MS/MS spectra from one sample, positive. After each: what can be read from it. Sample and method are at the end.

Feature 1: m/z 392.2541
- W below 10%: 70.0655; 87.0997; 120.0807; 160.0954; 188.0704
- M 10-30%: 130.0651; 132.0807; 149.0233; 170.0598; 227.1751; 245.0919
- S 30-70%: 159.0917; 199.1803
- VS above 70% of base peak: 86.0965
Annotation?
[M+H]+ of C21H33N3O4; a weak lead is Leu-Leu-Phe, CC(C)CC(N)C(=O)NC(CC(C)C)C(=O)NC(Cc1ccccc1)C(=O)O or something close to it. Class: Polypeptides. Confidence 0.52. Observed at 164 s.
Peaks: 227.1751: C12H23N2O2+; 199.1803: C11H23N2O+; 188.0704: C11H10NO2+; 170.0598: C11H8NO+; 159.0917: C10H11N2+; 149.0233: C8H5O3+; 132.0807: C9H10N+; 130.0651: C9H8N+; 86.0965: C5H12N+; 70.0655: C4H8N+
Possible structures for C21H33N3O4 [M+H]+ (probability): Leu-Leu-Phe, CC(C)CC(N)C(=O)NC(CC(C)C)C(=O)NC(Cc1ccccc1)C(=O)O 0.10; Leu-Ile-Phe, CCC(C)C(NC(=O)C(N)CC(C)C)C(=O)NC(Cc1ccccc1)C(=O)O 0.04; something else 0.86

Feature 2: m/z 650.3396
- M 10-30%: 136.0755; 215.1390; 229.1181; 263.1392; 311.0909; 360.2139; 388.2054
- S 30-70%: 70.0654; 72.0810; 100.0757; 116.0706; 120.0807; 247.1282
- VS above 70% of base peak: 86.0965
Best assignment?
Tentative composition C31H48N5O10+. This scan alone may not settle the call. Confidence 0.75. Observed at 164 s.
Peaks: 263.1392: C14H19N2O3+; 247.1282: C10H19N2O5+; 229.1181: C10H17N2O4+; 215.1390: C10H19N2O3+; 136.0755: C8H10NO+; 116.0706: C5H10NO2+; 100.0757: C5H10NO+; 86.0965: C5H12N+; 72.0810: C4H10N+; 70.0654: C4H8N+

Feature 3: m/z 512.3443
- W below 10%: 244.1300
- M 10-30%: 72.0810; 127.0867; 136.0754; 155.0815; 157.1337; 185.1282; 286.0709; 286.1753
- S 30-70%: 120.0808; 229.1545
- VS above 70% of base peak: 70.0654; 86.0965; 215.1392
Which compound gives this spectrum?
Tentative composition C25H46N5O6+. Confidence 0.59. Observed at 164 s.
Peaks: 286.1753: C13H24N3O4+; 244.1300: C10H18N3O4+; 229.1545: C11H21N2O3+; 215.1392: C10H19N2O3+; 185.1282: C9H17N2O2+; 157.1337: C8H17N2O+; 155.0815: C7H11N2O2+; 136.0754: C8H10NO+; 127.0867: C6H11N2O+; 86.0965: C5H12N+; 72.0810: C4H10N+; 70.0654: C4H8N+

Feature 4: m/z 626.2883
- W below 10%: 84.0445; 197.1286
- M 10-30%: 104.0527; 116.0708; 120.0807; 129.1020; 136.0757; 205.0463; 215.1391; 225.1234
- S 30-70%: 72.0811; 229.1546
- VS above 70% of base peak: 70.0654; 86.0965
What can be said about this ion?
By mass alone: 136.0757 C8H10NO+, 116.0708 C5H10NO2+, 86.0965 C5H12N+, 84.0445 C4H6NO+, 72.0811 C4H10N+, 70.0654 C4H8N+. Commonly read as 136.0757 (tyrosine immonium), 86.0965 (leucine or isoleucine immonium), 70.0654 (proline immonium), though other structures fit. No formula scored well. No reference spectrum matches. Observed at 165 s.

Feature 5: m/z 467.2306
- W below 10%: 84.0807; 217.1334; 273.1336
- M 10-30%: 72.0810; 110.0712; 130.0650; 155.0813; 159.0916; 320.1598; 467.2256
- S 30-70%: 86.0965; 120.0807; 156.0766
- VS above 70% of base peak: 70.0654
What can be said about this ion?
Ion C22H35N4O5S+, likely [M+H]+ of C22H34N4O5S; structure open. Confidence 0.76. Observed at 166 s.
Peaks: 320.1598: C16H22N3O4+; 273.1336: C14H17N4O2+; 217.1334: C13H17N2O+; 159.0916: C10H11N2+; 156.0766: C6H10N3O2+; 155.0813: C7H11N2O2+; 130.0650: C9H8N+; 110.0712: C5H8N3+; 86.0965: C5H12N+; 84.0807: C5H10N+; 72.0810: C4H10N+; 70.0654: C4H8N+

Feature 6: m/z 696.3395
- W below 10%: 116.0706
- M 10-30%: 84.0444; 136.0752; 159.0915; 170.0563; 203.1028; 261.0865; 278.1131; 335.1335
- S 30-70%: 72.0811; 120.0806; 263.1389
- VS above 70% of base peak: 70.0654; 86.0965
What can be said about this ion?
Tentative composition C34H46N7O9+. Confidence 0.67. Observed at 167 s.
Peaks: 263.1389: C14H19N2O3+; 261.0865: C13H13N2O4+; 170.0563: C6H8N3O3+; 159.0915: C10H11N2+; 136.0752: C8H10NO+; 116.0706: C5H10NO2+; 86.0965: C5H12N+; 84.0444: C4H6NO+; 72.0811: C4H10N+; 70.0654: C4H8N+
Possible structures for C34H45N7O9 [M+H]+ (probability): CC(C)C(NC(=O)CNC(=O)C(Cc1ccc(O)cc1)NC(=O)C(N)CC(N)=O)C(=O)N1CCCC1C(=O)NC(Cc1ccccc1)C(=O)O (in silico) 0.12; something else 0.88

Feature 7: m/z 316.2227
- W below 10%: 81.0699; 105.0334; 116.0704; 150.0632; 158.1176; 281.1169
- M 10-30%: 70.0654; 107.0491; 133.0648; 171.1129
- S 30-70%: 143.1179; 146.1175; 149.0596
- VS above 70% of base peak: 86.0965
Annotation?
Ion C15H30N3O4+, likely [M+H]+ of C15H29N3O4; structure open. This scan alone may not settle the call. Confidence 0.87. Observed at 167 s.
Peaks: 171.1129: C8H15N2O2+; 158.1176: C8H16NO2+; 149.0596: C9H9O2+; 146.1175: C7H16NO2+; 143.1179: C7H15N2O+; 133.0648: C9H9O+; 116.0704: C5H10NO2+; 107.0491: C7H7O+; 105.0334: C7H5O+; 86.0965: C5H12N+; 81.0699: C6H9+; 70.0654: C4H8N+

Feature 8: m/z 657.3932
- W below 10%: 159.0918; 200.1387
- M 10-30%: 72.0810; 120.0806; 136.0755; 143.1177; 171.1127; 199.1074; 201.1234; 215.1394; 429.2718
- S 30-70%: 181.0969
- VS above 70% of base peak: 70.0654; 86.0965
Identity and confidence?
By mass alone: 159.0918 C10H11N2+, 86.0965 C5H12N+, 72.0810 C4H10N+, 70.0654 C4H8N+. Commonly read as 86.0965 (leucine or isoleucine immonium), 70.0654 (proline immonium), though other structures fit. No formula scored well. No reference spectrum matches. Observed at 167 s.

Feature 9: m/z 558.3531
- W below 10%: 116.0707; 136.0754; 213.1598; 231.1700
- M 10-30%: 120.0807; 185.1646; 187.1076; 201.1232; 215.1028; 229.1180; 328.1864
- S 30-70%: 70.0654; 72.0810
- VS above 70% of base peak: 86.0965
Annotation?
By mass alone: 116.0707 C5H10NO2+, 86.0965 C5H12N+, 72.0810 C4H10N+, 70.0654 C4H8N+. Commonly read as 86.0965 (leucine or isoleucine immonium), 70.0654 (proline immonium), though other structures fit. Ranked ion formulas (unconfirmed): C31H48N3O6+ 0.18. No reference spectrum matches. Observed at 168 s.

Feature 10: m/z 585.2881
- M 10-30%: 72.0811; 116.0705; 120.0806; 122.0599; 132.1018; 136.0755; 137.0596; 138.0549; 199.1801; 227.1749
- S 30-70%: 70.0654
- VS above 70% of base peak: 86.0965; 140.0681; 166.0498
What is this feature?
By mass alone: 116.0705 C5H10NO2+, 86.0965 C5H12N+, 72.0811 C4H10N+, 70.0654 C4H8N+. Commonly read as 86.0965 (leucine or isoleucine immonium), 70.0654 (proline immonium), though other structures fit. No formula scored well. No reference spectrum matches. Observed at 169 s.

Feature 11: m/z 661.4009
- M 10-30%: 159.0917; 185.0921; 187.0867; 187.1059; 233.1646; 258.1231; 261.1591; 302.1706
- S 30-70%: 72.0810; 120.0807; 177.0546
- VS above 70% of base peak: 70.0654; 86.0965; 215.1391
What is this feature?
By mass alone: 159.0917 C10H11N2+, 86.0965 C5H12N+, 72.0810 C4H10N+, 70.0654 C4H8N+. Commonly read as 159.0917 (tryptophan immonium), 86.0965 (leucine or isoleucine immonium), 70.0654 (proline immonium), though other structures fit. No formula scored well. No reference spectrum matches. Observed at 169 s.

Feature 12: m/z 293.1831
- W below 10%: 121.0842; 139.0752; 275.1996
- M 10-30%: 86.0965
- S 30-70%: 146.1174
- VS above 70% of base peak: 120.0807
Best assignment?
By mass alone: 86.0965 C5H12N+. Commonly read as 86.0965 (leucine or isoleucine immonium), though other structures fit. No formula scored well. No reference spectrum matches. Observed at 170 s.

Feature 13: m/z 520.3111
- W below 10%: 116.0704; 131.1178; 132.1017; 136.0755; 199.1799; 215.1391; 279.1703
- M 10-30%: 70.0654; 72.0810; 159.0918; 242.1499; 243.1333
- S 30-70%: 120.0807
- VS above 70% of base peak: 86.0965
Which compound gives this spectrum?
Tentative composition C25H47N2O7S+. The selected precursor is its M+1 isotope peak. Confidence 0.53. Observed at 172 s.

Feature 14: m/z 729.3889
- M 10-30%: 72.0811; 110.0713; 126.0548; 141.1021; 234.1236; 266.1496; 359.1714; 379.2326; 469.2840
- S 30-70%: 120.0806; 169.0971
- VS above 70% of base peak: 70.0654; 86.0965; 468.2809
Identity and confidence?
Ion C35H53N8O9+, likely [M+H]+ of C35H52N8O9; structure open. This scan alone may not settle the call. Confidence 0.83. Observed at 173 s.
Peaks: 468.2809: C22H38N5O6+; 266.1496: C13H20N3O3+; 234.1236: C12H16N3O2+; 169.0971: C8H13N2O2+; 141.1021: C7H13N2O+; 126.0548: C6H8NO2+; 110.0713: C5H8N3+; 86.0965: C5H12N+; 72.0811: C4H10N+; 70.0654: C4H8N+
Possible structures for C35H52N8O9 [M+H]+ (probability): CC(C)CC(NC(=O)C(C)NC(=O)C1CCCN1C(=O)C1CCCN1C(=O)C(Cc1ccccc1)NC(=O)C(N)CC(N)=O)C(=O)NC(C)C(=O)O (in silico) 0.15; something else 0.85

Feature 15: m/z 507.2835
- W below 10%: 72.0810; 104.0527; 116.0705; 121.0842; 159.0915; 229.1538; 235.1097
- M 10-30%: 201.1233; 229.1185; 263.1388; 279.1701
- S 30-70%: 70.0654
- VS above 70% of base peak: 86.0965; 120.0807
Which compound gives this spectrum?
Ion C25H39N4O7+, likely [M+H]+ of C25H38N4O7; structure open. Confidence 0.80. Observed at 177 s.
Peaks: 279.1701: C15H23N2O3+; 263.1388: C14H19N2O3+; 229.1538: C11H21N2O3+; 229.1185: C10H17N2O4+; 201.1233: C9H17N2O3+; 159.0915: C10H11N2+; 116.0705: C5H10NO2+; 86.0965: C5H12N+; 72.0810: C4H10N+; 70.0654: C4H8N+

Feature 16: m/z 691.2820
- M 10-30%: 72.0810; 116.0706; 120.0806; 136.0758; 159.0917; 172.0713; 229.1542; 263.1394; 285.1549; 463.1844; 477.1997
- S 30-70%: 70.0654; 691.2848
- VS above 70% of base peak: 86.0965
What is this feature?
Tentative composition C35H44N2NaO11+. Another ion of the same compound would help confirm this. Confidence 0.76. Observed at 177 s.
Peaks: 691.2848: C35H44N2NaO11+ (precursor); 285.1549: C11H25O8+; 229.1542: C11H21N2O3+; 159.0917: C10H11N2+; 136.0758: C8H10NO+; 116.0706: C5H10NO2+; 86.0965: C5H12N+; 72.0810: C4H10N+; 70.0654: C4H8N+

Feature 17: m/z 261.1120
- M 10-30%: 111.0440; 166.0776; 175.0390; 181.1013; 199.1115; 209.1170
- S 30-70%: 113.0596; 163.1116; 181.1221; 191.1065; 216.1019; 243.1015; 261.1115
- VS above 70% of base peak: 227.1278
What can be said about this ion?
Ion C15H17O4+, likely [M+H]+ of C15H16O4; structure open. Confidence 0.88. Observed at 178 s.
Peaks: 261.1115: C15H17O4+ (precursor); 243.1015: C15H15O3+ (H2O lost); 199.1115: C14H15O+ (CH2O3 lost); 191.1065: C12H15O2+ (C3H2O2 lost); 181.1013: C14H13+ (CH4O4 lost); 175.0390: C10H7O3+ (C5H10O lost); 166.0776: C13H10+•; 163.1116: C11H15O+ (C4H2O3 lost); 113.0596: C6H9O2+; 111.0440: C6H7O2+

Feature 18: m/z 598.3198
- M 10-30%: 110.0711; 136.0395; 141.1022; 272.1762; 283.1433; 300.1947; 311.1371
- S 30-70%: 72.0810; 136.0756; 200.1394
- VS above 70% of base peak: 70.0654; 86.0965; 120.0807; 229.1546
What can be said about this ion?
Tentative composition C31H44N5O7+. Confidence 0.70. Observed at 179 s.
Peaks: 300.1947: C19H26NO2+; 283.1433: C17H19N2O2+; 272.1762: C16H22N3O+; 229.1546: C11H21N2O3+; 200.1394: C9H18N3O2+; 141.1022: C7H13N2O+; 136.0756: C8H10NO+; 136.0395: C7H6NO2+; 110.0711: C5H8N3+; 86.0965: C5H12N+; 72.0810: C4H10N+; 70.0654: C4H8N+

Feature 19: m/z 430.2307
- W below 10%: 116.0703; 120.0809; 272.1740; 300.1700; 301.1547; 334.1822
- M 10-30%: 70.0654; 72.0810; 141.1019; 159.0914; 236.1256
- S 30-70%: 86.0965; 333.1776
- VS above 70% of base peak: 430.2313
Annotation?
By mass alone: 159.0914 C10H11N2+, 116.0703 C5H10NO2+, 86.0965 C5H12N+, 72.0810 C4H10N+, 70.0654 C4H8N+. Commonly read as 159.0914 (tryptophan immonium), 86.0965 (leucine or isoleucine immonium), 70.0654 (proline immonium), though other structures fit. No formula scored well. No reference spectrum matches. Observed at 179 s.

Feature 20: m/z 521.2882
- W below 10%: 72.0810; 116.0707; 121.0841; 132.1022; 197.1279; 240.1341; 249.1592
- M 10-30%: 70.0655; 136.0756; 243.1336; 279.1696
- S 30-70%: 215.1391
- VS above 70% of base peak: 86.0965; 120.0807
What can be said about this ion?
By mass alone: 132.1022 C6H14NO2+, 116.0707 C5H10NO2+, 86.0965 C5H12N+, 72.0810 C4H10N+, 70.0655 C4H8N+. Commonly read as 86.0965 (leucine or isoleucine immonium), 70.0655 (proline immonium), though other structures fit. No formula scored well. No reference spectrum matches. Observed at 179 s.

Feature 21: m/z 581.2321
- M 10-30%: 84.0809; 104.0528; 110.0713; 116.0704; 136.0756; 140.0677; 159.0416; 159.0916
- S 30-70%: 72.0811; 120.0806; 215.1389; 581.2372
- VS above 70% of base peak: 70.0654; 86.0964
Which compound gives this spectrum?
Tentative composition C27H37N2O12+. Another ion of the same compound would help confirm this. Confidence 0.62. Observed at 180 s.
Peaks: 581.2372: C27H37N2O12+ (precursor); 215.1389: C10H19N2O3+; 159.0916: C10H11N2+; 136.0756: C8H10NO+; 116.0704: C5H10NO2+; 86.0964: C5H12N+; 84.0809: C5H10N+; 72.0811: C4H10N+; 70.0654: C4H8N+

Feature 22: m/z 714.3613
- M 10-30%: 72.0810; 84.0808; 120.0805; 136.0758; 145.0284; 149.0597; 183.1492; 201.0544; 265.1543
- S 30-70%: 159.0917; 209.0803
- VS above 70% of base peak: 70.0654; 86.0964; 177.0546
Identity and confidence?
By mass alone: 159.0917 C10H11N2+, 136.0758 C8H10NO+, 86.0964 C5H12N+, 84.0808 C5H10N+, 72.0810 C4H10N+, 70.0654 C4H8N+. Commonly read as 159.0917 (tryptophan immonium), 86.0964 (leucine or isoleucine immonium), 70.0654 (proline immonium), though other structures fit. No formula scored well. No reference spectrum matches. Observed at 180 s.

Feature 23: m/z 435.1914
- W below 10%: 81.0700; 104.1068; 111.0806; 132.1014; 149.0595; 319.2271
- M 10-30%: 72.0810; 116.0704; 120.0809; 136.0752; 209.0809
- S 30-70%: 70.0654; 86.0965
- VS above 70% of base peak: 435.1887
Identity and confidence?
Ranked ion formulas (unconfirmed): C25H27N2O5+ 0.51. If right, neutral C25H26N2O5, [M+H]+. Assuming C25H27N2O5+: fragments: 209.0809 C11H13O4+, 149.0595 C9H9O2+, 136.0752 C8H10NO+, 132.1014 C6H14NO2+, 116.0704 C5H10NO2+, 111.0806 C7H11O+, 104.1068 C5H14NO+, 86.0965 C5H12N+, 81.0700 C6H9+, 72.0810 C4H10N+, 70.0654 C4H8N+. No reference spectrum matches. Observed at 180 s.

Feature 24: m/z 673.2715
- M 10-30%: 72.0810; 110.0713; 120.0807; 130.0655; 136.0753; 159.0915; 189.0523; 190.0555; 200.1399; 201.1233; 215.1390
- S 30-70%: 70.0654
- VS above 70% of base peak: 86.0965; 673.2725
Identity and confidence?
By mass alone: 159.0915 C10H11N2+, 130.0655 C9H8N+, 86.0965 C5H12N+, 72.0810 C4H10N+, 70.0654 C4H8N+. Commonly read as 159.0915 (tryptophan immonium), 86.0965 (leucine or isoleucine immonium), 70.0654 (proline immonium), though other structures fit. No formula scored well. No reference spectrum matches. Observed at 182 s.

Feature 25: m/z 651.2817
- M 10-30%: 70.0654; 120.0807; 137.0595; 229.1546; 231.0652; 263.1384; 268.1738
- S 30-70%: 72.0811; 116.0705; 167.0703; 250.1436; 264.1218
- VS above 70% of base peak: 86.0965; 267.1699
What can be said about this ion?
By mass alone: 116.0705 C5H10NO2+, 86.0965 C5H12N+, 72.0811 C4H10N+, 70.0654 C4H8N+. Commonly read as 86.0965 (leucine or isoleucine immonium), 70.0654 (proline immonium), though other structures fit. Ranked ion formulas (unconfirmed): C24H47N2O18+ 0.14. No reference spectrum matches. Observed at 182 s.

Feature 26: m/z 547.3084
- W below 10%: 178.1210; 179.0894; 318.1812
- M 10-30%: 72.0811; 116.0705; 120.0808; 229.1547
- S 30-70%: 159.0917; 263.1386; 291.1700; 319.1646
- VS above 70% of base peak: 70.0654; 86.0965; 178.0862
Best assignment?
Ion C28H43N4O7+, likely [M+H]+ of C28H42N4O7; structure open. This scan alone may not settle the call. Confidence 0.79. Observed at 183 s.
Peaks: 319.1646: C17H23N2O4+; 318.1812: C17H24N3O3+; 291.1700: C16H23N2O3+; 263.1386: C14H19N2O3+; 229.1547: C11H21N2O3+; 178.0862: C10H12NO2+; 159.0917: C10H11N2+; 116.0705: C5H10NO2+; 86.0965: C5H12N+; 72.0811: C4H10N+; 70.0654: C4H8N+

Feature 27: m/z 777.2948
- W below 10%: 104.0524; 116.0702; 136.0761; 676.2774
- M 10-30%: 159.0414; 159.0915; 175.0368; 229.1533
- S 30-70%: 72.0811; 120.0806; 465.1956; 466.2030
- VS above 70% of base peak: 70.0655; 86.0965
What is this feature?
By mass alone: 159.0915 C10H11N2+, 136.0761 C8H10NO+, 116.0702 C5H10NO2+, 86.0965 C5H12N+, 72.0811 C4H10N+, 70.0655 C4H8N+. Commonly read as 86.0965 (leucine or isoleucine immonium), 70.0655 (proline immonium), though other structures fit. No formula scored well. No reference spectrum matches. Observed at 183 s.

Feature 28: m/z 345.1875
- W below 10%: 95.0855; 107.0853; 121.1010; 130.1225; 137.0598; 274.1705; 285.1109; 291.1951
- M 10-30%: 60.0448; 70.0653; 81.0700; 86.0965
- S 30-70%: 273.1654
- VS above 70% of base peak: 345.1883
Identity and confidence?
By mass alone: 121.1010 C9H13+, 107.0853 C8H11+, 95.0855 C7H11+, 86.0965 C5H12N+, 81.0700 C6H9+, 70.0653 C4H8N+, 60.0448 C2H6NO+. Commonly read as 86.0965 (leucine or isoleucine immonium), 70.0653 (proline immonium), though other structures fit. No formula scored well. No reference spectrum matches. Observed at 184 s.

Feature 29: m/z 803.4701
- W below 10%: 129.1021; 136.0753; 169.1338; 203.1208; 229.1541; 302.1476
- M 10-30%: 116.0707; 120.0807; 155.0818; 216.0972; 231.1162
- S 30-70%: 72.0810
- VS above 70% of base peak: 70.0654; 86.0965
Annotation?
By mass alone: 169.1338 C9H17N2O+, 116.0707 C5H10NO2+, 86.0965 C5H12N+, 72.0810 C4H10N+, 70.0654 C4H8N+. Commonly read as 86.0965 (leucine or isoleucine immonium), 70.0654 (proline immonium), though other structures fit. No formula scored well. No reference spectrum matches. Observed at 184 s.

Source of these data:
Organism or sample type: Mus musculus
Acquired on: Q Exactive
Preparation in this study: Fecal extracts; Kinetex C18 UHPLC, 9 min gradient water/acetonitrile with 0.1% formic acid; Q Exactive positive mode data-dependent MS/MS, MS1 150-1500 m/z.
Method: C18 UHPLC, Q Exactive, positive mode
Material: feces
Strain: C57BL/6N
Project: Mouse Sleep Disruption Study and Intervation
